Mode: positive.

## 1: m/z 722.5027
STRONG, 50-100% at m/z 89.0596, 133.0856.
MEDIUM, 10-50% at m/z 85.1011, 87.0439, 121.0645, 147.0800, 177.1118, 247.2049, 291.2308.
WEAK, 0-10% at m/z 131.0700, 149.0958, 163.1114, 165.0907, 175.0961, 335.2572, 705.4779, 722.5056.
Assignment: [M+NH4]+ of C37H68O12; a weak lead is CCCCCCCCCc1ccc(OCCOCCOCCOCCOCCOCCOCCOCCOCCOCCOCCO)cc1 or something close to it. Likely class: Phenol ethers. (p = 0.52). Retention time: 333 s.
Peaks: 722.5056 = precursor | 705.4779 = C37H69O12+ (loss of NH3) | 335.2572 = C21H35O3+ | 291.2308 = C19H31O2+ | 247.2049 = C17H27O+ | 177.1118 = C8H17O4+ | 175.0961 = C8H15O4+ | 165.0907 = C10H13O2+ | 163.1114 = C11H15O+ | 149.0958 = C10H13O+ | 147.0800 = C10H11O+ | 133.0856 = C6H13O3+ | 131.0700 = C6H11O3+ | 121.0645 = C8H9O+ | 89.0596 = C4H9O2+ | 87.0439 = C4H7O2+ | 85.1011 = C6H13+
Candidates for C37H68O12 [M+NH4]+, with the chance of each: 37% CCCCCCCCCc1ccc(OCCOCCOCCOCCOCCOCCOCCOCCOCCOCCOCCO)cc1 | 11% CCCCCCC(C)(C)c1ccc(OCCOCCOCCOCCOCCOCCOCCOCCOCCOCCOCCO)cc1 | 6% CCC(C)CCC(CC)c1ccc(OCCOCCOCCOCCOCCOCCOCCOCCOCCOCCOCCO)cc1 | 46% not listed

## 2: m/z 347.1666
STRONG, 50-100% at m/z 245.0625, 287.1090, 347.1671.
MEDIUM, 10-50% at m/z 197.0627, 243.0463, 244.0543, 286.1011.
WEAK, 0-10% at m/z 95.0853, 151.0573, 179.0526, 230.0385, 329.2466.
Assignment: Small ions: 95.0853 C7H11+. Tentative formulas, best first: C20H27O3S+ 0.31. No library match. Retention time: 333 s.

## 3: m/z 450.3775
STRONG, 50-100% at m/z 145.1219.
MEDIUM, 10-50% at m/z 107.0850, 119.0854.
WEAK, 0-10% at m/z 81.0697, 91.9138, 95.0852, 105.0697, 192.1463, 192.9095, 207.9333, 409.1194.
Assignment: Best ion formula, uncertain: C24H52NO6+. (p = 0.81). Retention time: 334 s.
Peaks: 145.1219 = C8H17O2+ | 119.0854 = C9H11+ | 107.0850 = C8H11+ | 105.0697 = C8H9+ | 95.0852 = C7H11+ | 81.0697 = C6H9+

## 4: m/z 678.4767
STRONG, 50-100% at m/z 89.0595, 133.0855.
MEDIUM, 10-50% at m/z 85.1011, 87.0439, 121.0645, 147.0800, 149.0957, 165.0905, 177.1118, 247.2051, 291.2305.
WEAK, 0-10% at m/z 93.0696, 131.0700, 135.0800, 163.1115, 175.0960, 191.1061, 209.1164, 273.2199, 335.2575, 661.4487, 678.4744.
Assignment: [M+NH4]+ of C35H64O11; a weak lead is CCCCCCCCCc1ccc(OCCOCCOCCOCCOCCOCCOCCOCCOCCOCCO)cc1 or something close to it. Likely class: Phenol ethers. (p = 0.52). Retention time: 335 s.
Peaks: 678.4744 = precursor | 661.4487 = C35H65O11+ (loss of NH3) | 335.2575 = C21H35O3+ | 291.2305 = C19H31O2+ | 273.2199 = C19H29O+ | 247.2051 = C17H27O+ | 209.1164 = C12H17O3+ | 191.1061 = C12H15O2+ | 177.1118 = C8H17O4+ | 175.0960 = C8H15O4+ | 165.0905 = C10H13O2+ | 163.1115 = C11H15O+ | 149.0957 = C10H13O+ | 147.0800 = C10H11O+ | 135.0800 = C9H11O+ | 133.0855 = C6H13O3+ | 131.0700 = C6H11O3+ | 121.0645 = C8H9O+ | 93.0696 = C7H9+ | 89.0595 = C4H9O2+ | 87.0439 = C4H7O2+ | 85.1011 = C6H13+
Candidates for C35H64O11 [M+NH4]+, with the chance of each: 18% CCCCCCCCCc1ccc(OCCOCCOCCOCCOCCOCCOCCOCCOCCOCCO)cc1 | 14% CCCCCCC(C)(C)c1ccc(OCCOCCOCCOCCOCCOCCOCCOCCOCCOCCO)cc1 | 6% CC(C)CC(C)CC(C)c1ccc(OCCOCCOCCOCCOCCOCCOCCOCCOCCOCCO)cc1 | 62% not listed

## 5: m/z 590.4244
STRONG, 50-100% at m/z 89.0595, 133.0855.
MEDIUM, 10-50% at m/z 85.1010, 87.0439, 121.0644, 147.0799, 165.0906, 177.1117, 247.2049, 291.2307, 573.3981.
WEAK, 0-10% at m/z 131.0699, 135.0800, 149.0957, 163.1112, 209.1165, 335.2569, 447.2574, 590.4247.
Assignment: [M+NH4]+ of C31H56O9; a weak lead is CCCCCCCCCc1ccc(OCCOCCOCCOCCOCCOCCOCCOCCO)cc1 or something close to it. Likely class: Phenol ethers. (p = 0.52). Retention time: 335 s.
Peaks: 590.4247 = precursor | 573.3981 = C31H57O9+ (loss of NH3) | 447.2574 = C22H39O9+ (loss of C9H21N) | 291.2307 = C19H31O2+ | 247.2049 = C17H27O+ | 209.1165 = C12H17O3+ | 165.0906 = C10H13O2+ | 163.1112 = C11H15O+ | 149.0957 = C10H13O+ | 147.0799 = C10H11O+ | 135.0800 = C9H11O+ | 131.0699 = C6H11O3+ | 121.0644 = C8H9O+ | 87.0439 = C4H7O2+ | 85.1010 = C6H13+
Candidates for C31H56O9 [M+NH4]+, with the chance of each: 30% CCCCCCCCCc1ccc(OCCOCCOCCOCCOCCOCCOCCOCCO)cc1 | 20% CCCCCCC(C)(C)c1ccc(OCCOCCOCCOCCOCCOCCOCCOCCO)cc1 | 50% not listed

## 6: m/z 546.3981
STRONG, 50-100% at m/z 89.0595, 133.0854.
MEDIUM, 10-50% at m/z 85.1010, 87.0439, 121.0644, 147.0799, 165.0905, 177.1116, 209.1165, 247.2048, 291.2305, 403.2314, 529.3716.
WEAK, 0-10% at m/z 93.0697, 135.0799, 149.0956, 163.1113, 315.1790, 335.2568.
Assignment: [M+NH4]+ of C29H52O8; a weak lead is CCCCCCCCCc1ccc(OCCOCCOCCOCCOCCOCCOCCO)cc1 or something close to it. Likely class: Benzene and substituted derivatives. (p = 0.52). Retention time: 337 s.
Peaks: 529.3716 = C29H53O8+ (loss of NH3) | 403.2314 = C20H35O8+ (loss of C9H21N) | 315.1790 = C16H27O6+ | 291.2305 = C19H31O2+ | 247.2048 = C17H27O+ | 209.1165 = C12H17O3+ | 165.0905 = C10H13O2+ | 163.1113 = C11H15O+ | 149.0956 = C10H13O+ | 147.0799 = C10H11O+ | 135.0799 = C9H11O+ | 121.0644 = C8H9O+ | 93.0697 = C7H9+ | 87.0439 = C4H7O2+ | 85.1010 = C6H13+
Candidates for C29H52O8 [M+NH4]+, with the chance of each: 22% CCCCCCCCCc1ccc(OCCOCCOCCOCCOCCOCCOCCO)cc1 | 18% CCCCCCC(C)(C)c1ccc(OCCOCCOCCOCCOCCOCCOCCO)cc1 | 60% not listed

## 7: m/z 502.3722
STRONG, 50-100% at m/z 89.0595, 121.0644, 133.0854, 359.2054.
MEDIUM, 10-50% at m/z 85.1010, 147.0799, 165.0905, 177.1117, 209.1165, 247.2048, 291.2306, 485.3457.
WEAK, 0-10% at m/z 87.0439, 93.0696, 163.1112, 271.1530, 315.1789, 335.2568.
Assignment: [M+NH4]+ of C27H48O7; a weak lead is CCCCCCCCCc1ccc(OCCOCCOCCOCCOCCOCCO)cc1 or something close to it. Likely class: Benzene and substituted derivatives. (p = 0.51). Retention time: 337 s.
Peaks: 485.3457 = C27H49O7+ (loss of NH3) | 359.2054 = C18H31O7+ (loss of C9H21N) | 315.1789 = C16H27O6+ (loss of C11H25NO) | 271.1530 = C14H23O5+ | 247.2048 = C17H27O+ | 209.1165 = C12H17O3+ | 165.0905 = C10H13O2+ | 163.1112 = C11H15O+ | 147.0799 = C10H11O+ | 121.0644 = C8H9O+ | 93.0696 = C7H9+ | 87.0439 = C4H7O2+ | 85.1010 = C6H13+
Candidates for C27H48O7 [M+NH4]+, with the chance of each: 21% CCCCCCC(C)(C)c1ccc(OCCOCCOCCOCCOCCOCCO)cc1 | 14% CCCCCCCCCc1ccc(OCCOCCOCCOCCOCCOCCO)cc1 | 65% not listed

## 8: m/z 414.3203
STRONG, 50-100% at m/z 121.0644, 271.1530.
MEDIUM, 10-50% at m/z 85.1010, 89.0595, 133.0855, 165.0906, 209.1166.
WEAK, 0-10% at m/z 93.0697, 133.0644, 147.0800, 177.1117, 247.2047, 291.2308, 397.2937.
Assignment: Likely formula C23H40O5 ([M+NH4]+, ion C23H44NO5+). (p = 1.00). Retention time: 337 s.
Peaks: 397.2937 = C23H41O5+ (loss of NH3) | 271.1530 = C14H23O5+ (loss of C9H21N) | 209.1166 = C12H17O3+ | 165.0906 = C10H13O2+ | 147.0800 = C10H11O+ | 133.0644 = C9H9O+ | 121.0644 = C8H9O+ | 93.0697 = C7H9+ | 85.1010 = C6H13+
Candidates for C23H40O5 [M+NH4]+, with the chance of each: 30% CCCCCCC(C)(C)c1ccc(OCCOCCOCCOCCO)cc1 | 70% not listed

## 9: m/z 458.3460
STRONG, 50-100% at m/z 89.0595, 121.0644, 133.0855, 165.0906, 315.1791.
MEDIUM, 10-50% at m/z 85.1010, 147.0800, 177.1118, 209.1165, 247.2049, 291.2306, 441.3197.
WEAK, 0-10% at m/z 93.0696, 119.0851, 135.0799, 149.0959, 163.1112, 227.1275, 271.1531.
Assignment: [M+NH4]+ of C25H44O6; a weak lead is CCCCCCCCCc1ccc(OCCOCCOCCOCCOCCO)cc1 or something close to it. Likely class: Benzene and substituted derivatives. (p = 0.51). Retention time: 339 s.
Peaks: 441.3197 = C25H45O6+ (loss of NH3) | 315.1791 = C16H27O6+ (loss of C9H21N) | 271.1531 = C14H23O5+ (loss of C11H25NO) | 247.2049 = C17H27O+ | 227.1275 = C12H19O4+ | 209.1165 = C12H17O3+ | 165.0906 = C10H13O2+ | 163.1112 = C11H15O+ | 149.0959 = C10H13O+ | 147.0800 = C10H11O+ | 135.0799 = C9H11O+ | 121.0644 = C8H9O+ | 119.0851 = C9H11+ | 93.0696 = C7H9+ | 85.1010 = C6H13+
Candidates for C25H44O6 [M+NH4]+, with the chance of each: 28% CCCCCCC(C)(C)c1ccc(OCCOCCOCCOCCOCCO)cc1 | 14% CCCCCCCCCc1ccc(OCCOCCOCCOCCOCCO)cc1 | 58% not listed

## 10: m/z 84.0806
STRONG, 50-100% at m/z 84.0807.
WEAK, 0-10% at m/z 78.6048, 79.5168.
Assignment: Ion formula C5H10N+; adduct and structure open. This scan alone may not settle the call. Retention time: 343 s.

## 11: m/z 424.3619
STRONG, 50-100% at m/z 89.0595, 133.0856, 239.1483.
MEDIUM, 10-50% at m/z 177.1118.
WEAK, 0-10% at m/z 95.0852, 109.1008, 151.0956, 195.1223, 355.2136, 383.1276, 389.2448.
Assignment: [M+NH4]+ of C22H46O6; probably Laureth-5, CCCCCCCCCCCCOCCOCCOCCOCCOCCO or a near isomer. Likely class: Organooxygen compounds. (p = 0.78). Retention time: 344 s.
Peaks: 239.1483 = C10H23O6+ (loss of C12H27N) | 195.1223 = C8H19O5+ | 151.0956 = C6H15O4+ | 109.1008 = C8H13+ | 95.0852 = C7H11+
Candidates for C22H46O6 [M+NH4]+, with the chance of each: 78% Laureth-5, CCCCCCCCCCCCOCCOCCOCCOCCOCCO | 22% not listed

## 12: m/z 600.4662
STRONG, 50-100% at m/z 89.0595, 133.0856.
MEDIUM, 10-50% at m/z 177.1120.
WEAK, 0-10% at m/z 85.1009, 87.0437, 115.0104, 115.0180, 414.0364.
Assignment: [M+NH4]+ of C30H62O10; probably Polidocanol, CCCCCCCCCCCCOCCOCCOCCOCCOCCOCCOCCOCCOCCO or a near isomer. Likely class: Organooxygen compounds. (p = 0.84). Retention time: 346 s.
Peaks: 177.1120 = C8H17O4+ | 133.0856 = C6H13O3+ | 89.0595 = C4H9O2+ | 87.0437 = C4H7O2+ | 85.1009 = C6H13+
Candidates for C30H62O10 [M+NH4]+, with the chance of each: 84% Polidocanol, CCCCCCCCCCCCOCCOCCOCCOCCOCCOCCOCCOCCOCCO | 16% not listed

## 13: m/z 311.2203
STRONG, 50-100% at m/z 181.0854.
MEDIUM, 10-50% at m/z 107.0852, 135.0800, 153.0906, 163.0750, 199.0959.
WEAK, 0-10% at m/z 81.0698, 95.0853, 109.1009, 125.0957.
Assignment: Likely formula C18H30O4 ([M+H]+, ion C18H31O4+). (p = 0.86). Retention time: 346 s.
Peaks: 199.0959 = C10H15O4+ (loss of C8H16) | 181.0854 = C10H13O3+ (loss of C8H18O) | 163.0750 = C10H11O2+ (loss of C8H20O2) | 153.0906 = C9H13O2+ (loss of C9H18O2) | 135.0800 = C9H11O+ (loss of C9H20O3) | 125.0957 = C8H13O+ (loss of C10H18O3) | 109.1009 = C8H13+ | 107.0852 = C8H11+ | 95.0853 = C7H11+ | 81.0698 = C6H9+
Candidates for C18H30O4 [M+H]+, with the chance of each: 9% CC(C)COC(=O)C1=C(C(=O)OCC(C)C)C(C)CCC1C | 7% CC(C(=O)OCC(C)C)=C(C(=O)OCC(C)C)C1CCCC1 | 6% dibutyl 3,6-dimethylcyclohexene-1,2-dicarboxylate, CCCCOC(=O)C1=C(C(=O)OCCCC)C(C)CCC1C | 5% CC1=CCC(C(=O)OCC(C)C)C(C(=O)OCC(C)C)C1C | 4% CC1=CC(C)C(C(=O)OCC(C)C)C(C(=O)OCC(C)C)C1 | 69% not listed

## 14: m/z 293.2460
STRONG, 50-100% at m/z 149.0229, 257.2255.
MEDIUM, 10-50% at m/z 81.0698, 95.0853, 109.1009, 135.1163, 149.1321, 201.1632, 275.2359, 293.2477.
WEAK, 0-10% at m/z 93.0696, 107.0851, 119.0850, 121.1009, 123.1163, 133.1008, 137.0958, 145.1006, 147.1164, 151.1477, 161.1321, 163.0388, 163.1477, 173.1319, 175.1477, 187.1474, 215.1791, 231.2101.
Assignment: Likely formula C19H32O2 ([M+H]+, ion C19H33O2+). (p = 0.87). Retention time: 346 s.
Peaks: 293.2477 = precursor | 275.2359 = C19H31O+ (loss of H2O) | 257.2255 = C19H29+ (loss of 2 H2O) | 231.2101 = C17H27+ (loss of C2H6O2) | 215.1791 = C16H23+ (loss of C3H10O2) | 175.1477 = C13H19+ (loss of C6H14O2) | 163.1477 = C12H19+ (loss of C7H14O2) | 161.1321 = C12H17+ (loss of C7H16O2) | 151.1477 = C11H19+ (loss of C8H14O2) | 149.1321 = C11H17+ (loss of C8H16O2) | 147.1164 = C11H15+ (loss of C8H18O2) | 145.1006 = C11H13+ (loss of C8H20O2) | 137.0958 = C9H13O+ (loss of C10H20O) | 135.1163 = C10H15+ (loss of C9H18O2) | 133.1008 = C10H13+ (loss of C9H20O2) | 123.1163 = C9H15+ (loss of C10H18O2) | 121.1009 = C9H13+ (loss of C10H20O2) | 119.0850 = C9H11+ (loss of C10H22O2) | 109.1009 = C8H13+ (loss of C11H20O2) | 107.0851 = C8H11+ (loss of C11H22O2) | 95.0853 = C7H11+ (loss of C12H22O2) | 93.0696 = C7H9+ | 81.0698 = C6H9+

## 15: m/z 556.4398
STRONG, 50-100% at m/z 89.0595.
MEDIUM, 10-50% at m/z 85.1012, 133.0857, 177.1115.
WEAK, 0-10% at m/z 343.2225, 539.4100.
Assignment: [M+NH4]+ of C28H58O9; a weak lead is Octaethylene glycol monododecyl ether, CCCCCCCCCCCCOCCOCCOCCOCCOCCOCCOCCOCCO or something close to it. Likely class: Organooxygen compounds. (p = 0.56). Retention time: 347 s.
Peaks: 177.1115 = C8H17O4+ | 133.0857 = C6H13O3+ | 89.0595 = C4H9O2+ | 85.1012 = C6H13+
Candidates for C28H58O9 [M+NH4]+, with the chance of each: 56% Octaethylene glycol monododecyl ether, CCCCCCCCCCCCOCCOCCOCCOCCOCCOCCOCCOCCO | 44% not listed

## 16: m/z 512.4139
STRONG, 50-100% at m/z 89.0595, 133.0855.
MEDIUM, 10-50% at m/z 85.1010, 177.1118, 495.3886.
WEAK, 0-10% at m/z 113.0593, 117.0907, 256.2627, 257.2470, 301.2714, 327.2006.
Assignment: [M+NH4]+ of C26H54O8; probably Dodecylheptaglycol, CCCCCCCCCCCCOCCOCCOCCOCCOCCOCCOCCO or a near isomer. Likely class: Organooxygen compounds. (p = 0.70). Retention time: 347 s.
Peaks: 495.3886 = C26H55O8+ (loss of NH3) | 327.2006 = C14H31O8+ (loss of C12H27N) | 257.2470 = C16H33O2+ | 256.2627 = C16H34NO+ | 177.1118 = C8H17O4+ | 133.0855 = C6H13O3+ | 117.0907 = C6H13O2+ | 113.0593 = C6H9O2+ | 89.0595 = C4H9O2+ | 85.1010 = C6H13+
Candidates for C26H54O8 [M+NH4]+, with the chance of each: 70% Dodecylheptaglycol, CCCCCCCCCCCCOCCOCCOCCOCCOCCOCCOCCO | 30% not listed

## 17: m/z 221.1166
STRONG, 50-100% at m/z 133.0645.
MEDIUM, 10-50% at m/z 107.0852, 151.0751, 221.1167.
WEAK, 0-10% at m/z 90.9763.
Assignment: Likely formula C13H16O3 ([M+H]+, ion C13H17O3+). Likely class: Benzene and substituted derivatives. (p = 0.80). Retention time: 348 s.
Peaks: 221.1167 = precursor | 151.0751 = C9H11O2+ (loss of C4H6O) | 133.0645 = C9H9O+ (loss of C4H8O2) | 107.0852 = C8H11+ (loss of C5H6O3)
Candidates for C13H16O3 [M+H]+, with the chance of each: 5% Cc1cc(C)cc(C(=O)OCC=CCO)c1 (in silico) | 5% Cc1ccc(C(=O)OCC=CCO)c(C)c1 (in silico) | 4% Cc1cccc(C(=O)OCC=CCO)c1C (in silico) | 86% not listed

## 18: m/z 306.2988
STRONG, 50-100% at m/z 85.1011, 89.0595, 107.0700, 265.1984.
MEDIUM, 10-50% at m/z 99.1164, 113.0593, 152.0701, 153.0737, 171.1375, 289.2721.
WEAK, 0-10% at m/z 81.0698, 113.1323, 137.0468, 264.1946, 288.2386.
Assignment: Likely formula C17H36O3 ([M+NH4]+, ion C17H40NO3+). (p = 0.85). Retention time: 348 s.
Peaks: 289.2721 = C17H37O3+ (loss of NH3) | 113.1323 = C8H17+ (loss of C9H23NO3) | 107.0700 = C4H11O3+ (loss of C13H29N) | 99.1164 = C7H15+ | 85.1011 = C6H13+ | 81.0698 = C6H9+
Candidates for C17H36O3 [M+NH4]+, with the chance of each: 16% 2-(2-tridecoxyethoxy)ethanol, CCCCCCCCCCCCCOCCOCCO | 8% 2-[2-(11-methyldodecoxy)ethoxy]ethanol, CC(C)CCCCCCCCCCOCCOCCO | 3% CCC(C)CCCCCCCCCOCCOCCO (in silico) | 73% not listed

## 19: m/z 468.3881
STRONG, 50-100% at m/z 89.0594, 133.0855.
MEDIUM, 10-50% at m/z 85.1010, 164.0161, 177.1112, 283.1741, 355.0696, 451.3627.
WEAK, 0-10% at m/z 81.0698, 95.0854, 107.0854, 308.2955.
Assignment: Likely formula C24H50O7 ([M+NH4]+, ion C24H54NO7+). Likely class: Organooxygen compounds. (p = 0.80). Retention time: 349 s.
Peaks: 451.3627 = C24H51O7+ (loss of NH3) | 283.1741 = C12H27O7+ (loss of C12H27N) | 107.0854 = C8H11+ | 95.0854 = C7H11+ | 85.1010 = C6H13+ | 81.0698 = C6H9+
Candidates for C24H50O7 [M+NH4]+, with the chance of each: 38% Hexaethylene glycol monododecyl ether, CCCCCCCCCCCCOCCOCCOCCOCCOCCOCCO | 5% CCCCCCCCCCC(C)OCCOCCOCCOCCOCCOCCO (in silico) | 57% not listed

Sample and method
Species: Homo sapiens
Mass spectrometer: Q Exactive
Study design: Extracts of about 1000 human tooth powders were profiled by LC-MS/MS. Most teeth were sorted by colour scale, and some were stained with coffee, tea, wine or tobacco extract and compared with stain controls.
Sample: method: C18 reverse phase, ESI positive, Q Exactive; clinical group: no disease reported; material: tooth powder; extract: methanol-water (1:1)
Data set: phase2 1000 teeth
MassIVE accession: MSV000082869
